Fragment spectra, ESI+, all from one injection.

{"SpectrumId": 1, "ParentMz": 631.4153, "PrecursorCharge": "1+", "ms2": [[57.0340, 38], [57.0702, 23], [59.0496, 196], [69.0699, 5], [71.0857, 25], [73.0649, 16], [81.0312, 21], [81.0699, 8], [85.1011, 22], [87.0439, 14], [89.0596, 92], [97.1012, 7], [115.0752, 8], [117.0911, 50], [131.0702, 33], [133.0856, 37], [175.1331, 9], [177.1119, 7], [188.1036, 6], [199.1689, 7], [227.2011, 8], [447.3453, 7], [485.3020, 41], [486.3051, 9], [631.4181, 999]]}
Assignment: Low-mass fragments fit 89.0596 C4H9O2+, 87.0439 C4H7O2+, 85.1011 C6H13+, 71.0857 C5H11+, 59.0496 C3H7O+, 57.0702 C4H9+, 57.0340 C3H5O+. Often a marker: 89.0596 (polyethylene glycol unit); isomers are possible. No formula scored well. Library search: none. RT = 8.6 min

{"SpectrumId": 2, "ParentMz": 679.4972, "PrecursorCharge": "1+", "ms2": [[57.0340, 48, "C3H5O+"], [57.0702, 68, "C4H9+"], [59.0495, 131, "C3H7O+"], [87.0440, 38], [89.0596, 34], [109.1010, 20], [117.0909, 27], [171.1379, 999, "C10H19O2+"], [172.1411, 28], [227.2005, 900, "C14H27O2+"], [228.2038, 61], [311.2946, 73, "C20H39O2+"]]}
Assignment: Likely CCCCCCCCCCCC(=O)OCCOCCOCCOCCOCCOCCOCCOCCOC(=O)CCCCCCC or a close isomer (C36H70O11, [M+H]+). Confidence 0.72. RT = 8.6 min.
Candidates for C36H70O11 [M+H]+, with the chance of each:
CCCCCCCCCCCC(=O)OCCOCCOCCOCCOCCOCCOCCOCCOC(=O)CCCCCCC, p=72%
not listed, p=28%

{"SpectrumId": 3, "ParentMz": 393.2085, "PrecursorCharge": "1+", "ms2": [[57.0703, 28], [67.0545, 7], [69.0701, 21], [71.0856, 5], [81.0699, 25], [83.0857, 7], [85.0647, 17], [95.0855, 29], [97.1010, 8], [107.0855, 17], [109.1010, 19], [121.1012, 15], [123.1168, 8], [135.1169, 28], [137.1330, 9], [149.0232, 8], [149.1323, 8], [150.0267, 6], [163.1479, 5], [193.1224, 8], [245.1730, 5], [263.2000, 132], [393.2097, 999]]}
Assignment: Formula candidates: C22H33O4S+ (97% of fragment height). If right, neutral C22H32O4S, [M+H]+. Under C22H33O4S+: fragments: 263.2000 C17H27O2+, 193.1224 C12H17O2+, 163.1479 C12H19+, 149.1323 C11H17+, 149.0232 C8H5O3+, 137.1330 C10H17+, 135.1169 C10H15+, 123.1168 C9H15+, 121.1012 C9H13+, 109.1010 C8H13+, 107.0855 C8H11+, 97.1010 C7H13+, 95.0855 C7H11+, 85.0647 C5H9O+, 83.0857 C6H11+, 81.0699 C6H9+, 69.0701 C5H9+, 67.0545 C5H7+, 57.0703 C4H9+. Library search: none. RT = 8.7 min

{"SpectrumId": 4, "ParentMz": 295.2621, "PrecursorCharge": "1+", "ms2": [[55.0547, 314, "C4H7+"], [57.0703, 293, "C4H9+"], [67.0545, 380, "C5H7+"], [69.0701, 886, "C5H9+"], [71.0857, 170, "C5H11+"], [81.0700, 775, "C6H9+"], [83.0856, 825, "C6H11+"], [91.0542, 153, "C7H7+"], [93.0698, 249, "C7H9+"], [95.0854, 814, "C7H11+"], [97.0648, 165, "C6H9O+ (loss of C13H26O)"], [97.1011, 787, "C7H13+ (loss of C12H22O2)"], [105.0698, 224, "C8H9+ (loss of C11H26O2)"], [107.0855, 270, "C8H11+ (loss of C11H24O2)"], [109.1011, 583, "C8H13+ (loss of C11H22O2)"], [111.0803, 119, "C7H11O+ (loss of C12H24O)"], [111.1168, 351, "C8H15+ (loss of C11H20O2)"], [119.0854, 303, "C9H11+ (loss of C10H24O2)"], [121.1011, 359, "C9H13+ (loss of C10H22O2)"], [123.1168, 290, "C9H15+ (loss of C10H20O2)"], [125.0961, 111, "C8H13O+ (loss of C11H22O)"], [133.1011, 456], [135.1167, 350, "C10H15+ (loss of C9H20O2)"], [137.0960, 129, "C9H13O+ (loss of C10H22O)"], [137.1322, 143, "C10H17+ (loss of C9H18O2)"], [147.1167, 360, "C11H15+ (loss of C8H20O2)"], [149.1325, 334, "C11H17+ (loss of C8H18O2)"], [151.1118, 143, "C10H15O+ (loss of C9H20O)"], [161.1324, 353, "C12H17+ (loss of C7H18O2)"], [163.1481, 242, "C12H19+ (loss of C7H16O2)"], [165.1274, 125, "C11H17O+ (loss of C8H18O)"], [175.1481, 285], [179.1792, 131, "C13H23+ (loss of C6H12O2)"], [189.1637, 183], [245.2261, 999, "C18H29+ (loss of CH6O2)"], [263.2366, 785, "C18H31O+ (loss of CH4O)"]]}
Assignment: Tentatively the lipid FA 18:1;O methyl ester (C19H36O3, [M+H-H2O]+). Confidence 0.66. RT = 8.7 min

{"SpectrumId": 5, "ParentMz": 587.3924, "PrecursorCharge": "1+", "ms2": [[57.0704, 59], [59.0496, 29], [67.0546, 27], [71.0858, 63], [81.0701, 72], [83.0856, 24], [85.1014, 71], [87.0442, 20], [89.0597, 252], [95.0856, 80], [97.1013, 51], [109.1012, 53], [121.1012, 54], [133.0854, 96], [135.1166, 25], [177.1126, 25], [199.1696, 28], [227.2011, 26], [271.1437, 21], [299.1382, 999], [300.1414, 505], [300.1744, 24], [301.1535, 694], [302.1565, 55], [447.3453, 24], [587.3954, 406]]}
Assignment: Low-mass fragments fit 121.1012 C9H13+, 109.1012 C8H13+, 97.1013 C7H13+, 95.0856 C7H11+, 89.0597 C4H9O2+, 85.1014 C6H13+, 81.0701 C6H9+, 71.0858 C5H11+, 57.0704 C4H9+. Often a marker: 89.0597 (polyethylene glycol unit); isomers are possible. No formula scored well. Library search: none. RT = 8.7 min

{"SpectrumId": 6, "ParentMz": 550.4667, "PrecursorCharge": "1+", "ms2": [[57.0340, 35], [57.0704, 188, "C4H9+"], [59.0496, 999, "C3H7O+"], [60.0529, 27], [67.0547, 22], [69.0702, 24], [71.0857, 70, "C5H11+"], [73.0286, 37], [73.0650, 31], [80.0545, 28], [81.0313, 100], [81.0700, 30], [83.0855, 31], [85.1011, 51, "C6H13+"], [86.0966, 37], [87.0441, 50, "C4H7O2+"], [89.0597, 334], [90.0549, 29], [90.0631, 21], [93.0700, 26], [95.0856, 43, "C7H11+"], [97.1014, 37], [102.0677, 26], [115.1119, 90, "C7H15O+"], [117.0910, 87, "C6H13O2+"], [121.1012, 21], [132.1017, 25], [133.0859, 155], [173.1536, 139, "C10H21O2+"], [177.1120, 48], [199.1696, 24], [227.2011, 26], [283.2632, 23], [311.2937, 594], [312.2971, 194], [447.3452, 47]]}
Assignment: Tentatively CCCCCCCCCCCCCCCCCC(=O)OCCOCCOCCOCCOCCOCC or a related isomer (C30H60O7, [M+NH4]+). This scan alone may not settle the call. Confidence 0.57. RT = 8.7 min.
Candidates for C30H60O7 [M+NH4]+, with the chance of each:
CCCCCCCCCCCCCCCCCC(=O)OCCOCCOCCOCCOCCOCC, p=57%
not listed, p=43%

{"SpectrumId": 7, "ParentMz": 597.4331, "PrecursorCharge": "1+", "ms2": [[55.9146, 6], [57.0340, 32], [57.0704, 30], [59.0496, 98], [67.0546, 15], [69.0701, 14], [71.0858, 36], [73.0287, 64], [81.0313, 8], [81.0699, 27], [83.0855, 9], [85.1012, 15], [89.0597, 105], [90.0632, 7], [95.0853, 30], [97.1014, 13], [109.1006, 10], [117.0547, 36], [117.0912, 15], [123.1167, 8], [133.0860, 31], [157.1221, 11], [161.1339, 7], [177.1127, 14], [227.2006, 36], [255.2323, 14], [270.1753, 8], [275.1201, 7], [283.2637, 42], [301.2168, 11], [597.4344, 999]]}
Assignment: Low-mass fragments fit 123.1167 C9H15+, 117.0912 C6H13O2+, 117.0547 C5H9O3+, 109.1006 C8H13+, 97.1014 C7H13+, 95.0853 C7H11+, 89.0597 C4H9O2+, 85.1012 C6H13+, 83.0855 C6H11+, 81.0699 C6H9+, 73.0287 C3H5O2+, 71.0858 C5H11+, 69.0701 C5H9+, 67.0546 C5H7+, 59.0496 C3H7O+, 57.0704 C4H9+, 57.0340 C3H5O+. Often a marker: 89.0597 (polyethylene glycol unit); isomers are possible. Formula candidates: C34H61O8+ (100% of fragment height). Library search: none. RT = 8.7 min

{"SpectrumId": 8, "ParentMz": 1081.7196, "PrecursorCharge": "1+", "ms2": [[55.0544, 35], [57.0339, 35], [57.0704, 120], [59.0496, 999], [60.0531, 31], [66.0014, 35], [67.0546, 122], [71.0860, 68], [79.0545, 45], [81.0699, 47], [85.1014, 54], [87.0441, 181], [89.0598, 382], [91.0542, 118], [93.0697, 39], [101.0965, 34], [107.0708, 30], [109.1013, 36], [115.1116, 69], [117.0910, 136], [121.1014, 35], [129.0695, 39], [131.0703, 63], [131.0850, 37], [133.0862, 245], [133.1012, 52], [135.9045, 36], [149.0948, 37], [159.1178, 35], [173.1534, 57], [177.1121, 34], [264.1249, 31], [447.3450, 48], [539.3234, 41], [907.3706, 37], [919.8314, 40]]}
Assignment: Low-mass fragments fit 91.0542 C7H7+, 89.0598 C4H9O2+, 87.0441 C4H7O2+, 85.1014 C6H13+, 71.0860 C5H11+, 67.0546 C5H7+, 59.0496 C3H7O+, 57.0704 C4H9+. Often a marker: 89.0598 (polyethylene glycol unit); isomers are possible. No formula scored well. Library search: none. RT = 8.7 min

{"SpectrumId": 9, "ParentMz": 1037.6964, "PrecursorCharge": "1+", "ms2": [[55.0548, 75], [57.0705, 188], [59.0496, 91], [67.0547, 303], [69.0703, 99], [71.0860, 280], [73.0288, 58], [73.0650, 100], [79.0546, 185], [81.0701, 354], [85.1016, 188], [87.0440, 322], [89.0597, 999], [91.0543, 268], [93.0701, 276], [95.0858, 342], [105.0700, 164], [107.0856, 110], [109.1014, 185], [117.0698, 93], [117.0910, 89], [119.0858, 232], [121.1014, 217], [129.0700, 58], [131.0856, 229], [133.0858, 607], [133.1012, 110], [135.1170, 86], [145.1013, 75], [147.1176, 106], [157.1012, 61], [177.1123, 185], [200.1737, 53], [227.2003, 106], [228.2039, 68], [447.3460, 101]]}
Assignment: Low-mass fragments fit 157.1012 C12H13+, 147.1176 C11H15+, 145.1013 C11H13+, 135.1170 C10H15+, 131.0856 C10H11+, 129.0700 C10H9+, 121.1014 C9H13+, 119.0858 C9H11+, 117.0698 C9H9+, 109.1014 C8H13+, 107.0856 C8H11+, 105.0700 C8H9+, 95.0858 C7H11+, 93.0701 C7H9+, 91.0543 C7H7+, 89.0597 C4H9O2+, 87.0440 C4H7O2+, 85.1016 C6H13+, 81.0701 C6H9+, 79.0546 C6H7+, 73.0650 C4H9O+, 73.0288 C3H5O2+, 71.0860 C5H11+, 69.0703 C5H9+, 67.0547 C5H7+, 59.0496 C3H7O+, 57.0705 C4H9+, 55.0548 C4H7+. Often a marker: 91.0543 (benzyl or tropylium), 89.0597 (polyethylene glycol unit); isomers are possible. No formula scored well. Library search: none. RT = 8.8 min

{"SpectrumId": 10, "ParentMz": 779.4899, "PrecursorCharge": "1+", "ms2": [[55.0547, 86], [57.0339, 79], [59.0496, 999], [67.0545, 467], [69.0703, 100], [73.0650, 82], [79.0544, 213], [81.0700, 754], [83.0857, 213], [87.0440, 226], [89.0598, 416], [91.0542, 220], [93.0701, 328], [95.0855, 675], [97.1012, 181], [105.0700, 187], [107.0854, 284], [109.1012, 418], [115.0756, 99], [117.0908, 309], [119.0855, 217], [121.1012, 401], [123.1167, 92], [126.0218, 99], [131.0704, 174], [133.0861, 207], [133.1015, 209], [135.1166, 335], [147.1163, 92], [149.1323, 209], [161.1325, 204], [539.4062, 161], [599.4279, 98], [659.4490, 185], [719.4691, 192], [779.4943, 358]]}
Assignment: Precursor loses C2H4O2 to 719.4691. Low-mass fragments fit 161.1325 C12H17+, 149.1323 C11H17+, 147.1163 C11H15+, 135.1166 C10H15+, 123.1167 C9H15+, 121.1012 C9H13+, 119.0855 C9H11+, 115.0756 C6H11O2+, 109.1012 C8H13+, 107.0854 C8H11+, 105.0700 C8H9+, 97.1012 C7H13+, 95.0855 C7H11+, 93.0701 C7H9+, 91.0542 C7H7+, 89.0598 C4H9O2+, 87.0440 C4H7O2+, 83.0857 C6H11+, 81.0700 C6H9+, 79.0544 C6H7+, 73.0650 C4H9O+, 69.0703 C5H9+, 67.0545 C5H7+, 59.0496 C3H7O+, 57.0339 C3H5O+, 55.0547 C4H7+. Often a marker: 91.0542 (benzyl or tropylium), 89.0598 (polyethylene glycol unit); isomers are possible. No formula scored well. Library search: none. RT = 8.8 min

{"SpectrumId": 11, "ParentMz": 693.4536, "PrecursorCharge": "1+", "ms2": [[55.0547, 53, "C4H7+"], [57.0339, 254, "C3H5O+"], [57.0703, 40, "C4H9+"], [59.0496, 591, "C3H7O+"], [67.0545, 257, "C5H7+"], [69.0701, 198, "C5H9+"], [79.0545, 65, "C6H7+"], [81.0700, 510, "C6H9+"], [83.0856, 124, "C6H11+"], [87.0440, 54, "C4H7O2+"], [89.0600, 228], [93.0698, 160, "C7H9+"], [95.0855, 418, "C7H11+"], [97.1014, 69, "C7H13+"], [107.0853, 134, "C8H11+"], [109.1012, 251, "C8H13+"], [115.0752, 135, "C6H11O2+"], [117.0910, 121, "C6H13O2+"], [121.1014, 209, "C9H13+"], [123.1166, 161, "C9H15+"], [131.0697, 39, "C6H11O3+"], [133.0856, 70], [135.1169, 190, "C10H15+"], [149.1327, 55, "C11H17+"], [157.1222, 55, "C9H17O2+"], [163.1481, 41, "C12H19+"], [177.1119, 42], [227.2011, 52, "C14H27O2+"], [447.3488, 67, "C28H47O4+"], [453.3712, 134, "C29H50NaO2+"], [513.3899, 378, "C31H54NaO4+ (loss of C6H12O6)"], [514.3914, 57], [573.4122, 319], [633.4338, 384, "C35H62NaO8+ (loss of C2H4O2)"], [634.4464, 51], [693.4540, 999, "C37H66NaO10+ (precursor)"]]}
Assignment: C37H66NaO10+; most likely C37H66O10 as [M+Na]+. No structure assigned. Confidence 0.78. RT = 8.8 min

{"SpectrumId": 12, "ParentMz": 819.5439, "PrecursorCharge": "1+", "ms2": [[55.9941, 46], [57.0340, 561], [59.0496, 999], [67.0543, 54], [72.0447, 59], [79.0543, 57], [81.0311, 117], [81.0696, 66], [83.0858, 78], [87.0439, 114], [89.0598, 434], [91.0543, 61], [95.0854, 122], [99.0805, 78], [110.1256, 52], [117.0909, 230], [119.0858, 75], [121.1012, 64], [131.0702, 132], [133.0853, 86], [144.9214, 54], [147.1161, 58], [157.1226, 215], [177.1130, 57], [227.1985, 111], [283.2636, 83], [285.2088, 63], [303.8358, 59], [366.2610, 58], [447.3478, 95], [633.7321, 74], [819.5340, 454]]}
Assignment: Low-mass fragments fit 157.1226 C9H17O2+, 147.1161 C11H15+, 121.1012 C9H13+, 119.0858 C9H11+, 95.0854 C7H11+, 91.0543 C7H7+, 89.0598 C4H9O2+, 87.0439 C4H7O2+, 83.0858 C6H11+, 81.0696 C6H9+, 79.0543 C6H7+, 72.0447 C3H6NO+, 67.0543 C5H7+, 59.0496 C3H7O+, 57.0340 C3H5O+. Often a marker: 89.0598 (polyethylene glycol unit); isomers are possible. No formula scored well. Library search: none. RT = 8.8 min

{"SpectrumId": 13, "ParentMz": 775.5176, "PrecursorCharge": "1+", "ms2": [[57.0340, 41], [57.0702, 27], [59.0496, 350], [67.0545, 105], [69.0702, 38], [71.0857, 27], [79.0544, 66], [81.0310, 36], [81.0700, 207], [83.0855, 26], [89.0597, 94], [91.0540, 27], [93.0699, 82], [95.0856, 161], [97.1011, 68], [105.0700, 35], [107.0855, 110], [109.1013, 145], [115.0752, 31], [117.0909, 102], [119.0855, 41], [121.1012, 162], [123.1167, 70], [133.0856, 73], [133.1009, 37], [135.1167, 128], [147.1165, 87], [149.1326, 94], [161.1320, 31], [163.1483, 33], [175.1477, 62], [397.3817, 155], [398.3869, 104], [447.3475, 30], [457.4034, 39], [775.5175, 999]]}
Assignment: Low-mass fragments fit 163.1483 C12H19+, 161.1320 C12H17+, 149.1326 C11H17+, 147.1165 C11H15+, 135.1167 C10H15+, 123.1167 C9H15+, 121.1012 C9H13+, 119.0855 C9H11+, 109.1013 C8H13+, 107.0855 C8H11+, 105.0700 C8H9+, 97.1011 C7H13+, 95.0856 C7H11+, 93.0699 C7H9+, 91.0540 C7H7+, 89.0597 C4H9O2+, 83.0855 C6H11+, 81.0700 C6H9+, 79.0544 C6H7+, 71.0857 C5H11+, 69.0702 C5H9+, 67.0545 C5H7+, 59.0496 C3H7O+, 57.0702 C4H9+, 57.0340 C3H5O+. Often a marker: 89.0597 (polyethylene glycol unit); isomers are possible. No formula scored well. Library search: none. RT = 8.8 min

{"SpectrumId": 14, "ParentMz": 988.7143, "PrecursorCharge": "1+", "ms2": [[57.0703, 107, "C4H9+"], [59.0496, 44, "C3H7O+"], [67.0545, 28], [71.0858, 38], [73.0286, 25], [81.0699, 32], [85.1013, 31], [87.0440, 31], [89.0597, 76, "C4H9O2+"], [95.0854, 39], [109.1013, 26], [117.0911, 22], [133.0858, 43], [171.1379, 999, "C10H19O2+"], [172.1412, 37], [199.1691, 952, "C12H23O2+"], [200.1726, 37], [227.2006, 919, "C14H27O2+"], [228.2042, 44], [255.2316, 961, "C16H31O2+"], [256.2350, 56]]}
Assignment: C50H102NO17+; most likely C50H98O17 as [M+NH4]+. No structure assigned. Confidence 0.75. RT = 8.8 min.
Candidates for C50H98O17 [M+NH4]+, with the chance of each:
CCCCCCCCCCCC(=O)OCCOCCOCCOCCOCCOCCOCCOCCOCCOCCOCCOCCOCCOCCOC(=O)CCCCCCCCC (in silico), p=16%
not listed, p=84%

{"SpectrumId": 15, "ParentMz": 805.5658, "PrecursorCharge": "1+", "ms2": [[57.0118, 27], [57.0339, 248, "C3H5O+"], [57.0701, 27], [59.0496, 999, "C3H7O+"], [60.0528, 39], [67.0546, 31], [69.0700, 44, "C5H9+"], [71.0859, 36], [81.0313, 66, "C3H6NaO+"], [81.0700, 56, "C6H9+"], [87.0441, 140, "C4H7O2+"], [89.0597, 155, "C4H9O2+"], [91.0539, 38], [95.0852, 49, "C7H11+"], [99.0804, 38], [103.0391, 30], [103.0752, 34], [115.0751, 46, "C6H11O2+"], [117.0908, 301, "C6H13O2+"], [131.0706, 53, "C6H11O3+"], [133.0860, 124], [140.0247, 28], [157.1224, 34], [175.1329, 129, "C9H19O3+"], [202.7619, 32], [233.1742, 46, "C12H25O4+"], [577.3757, 39], [805.5552, 190, "C41H82NaO13+ (precursor)"]]}
Assignment: Best ion formula, uncertain: C41H82NaO13+. Another ion of the same compound would help confirm this. Confidence 0.79. RT = 8.8 min

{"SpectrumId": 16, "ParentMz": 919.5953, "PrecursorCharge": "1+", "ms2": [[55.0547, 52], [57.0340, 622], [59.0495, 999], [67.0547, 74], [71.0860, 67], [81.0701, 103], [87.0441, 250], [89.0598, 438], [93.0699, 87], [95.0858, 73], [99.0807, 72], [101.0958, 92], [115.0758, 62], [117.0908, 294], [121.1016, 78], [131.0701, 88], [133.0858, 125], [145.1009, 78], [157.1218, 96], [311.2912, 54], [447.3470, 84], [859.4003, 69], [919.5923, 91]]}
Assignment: Low-mass fragments fit 145.1009 C11H13+, 121.1016 C9H13+, 115.0758 C6H11O2+, 99.0807 C6H11O+, 95.0858 C7H11+, 93.0699 C7H9+, 89.0598 C4H9O2+, 87.0441 C4H7O2+, 81.0701 C6H9+, 71.0860 C5H11+, 67.0547 C5H7+, 59.0495 C3H7O+, 57.0340 C3H5O+, 55.0547 C4H7+. Often a marker: 89.0598 (polyethylene glycol unit); isomers are possible. No formula scored well. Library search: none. RT = 8.8 min

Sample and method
Source: Homo sapiens
Instrument: Q Exactive
Study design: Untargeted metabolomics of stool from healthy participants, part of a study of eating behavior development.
Clinical group: healthy
Method: C18 RP-UHPLC, Q Exactive, positive mode
Extract: ethanol-water (9:1)
Material: stool
Study: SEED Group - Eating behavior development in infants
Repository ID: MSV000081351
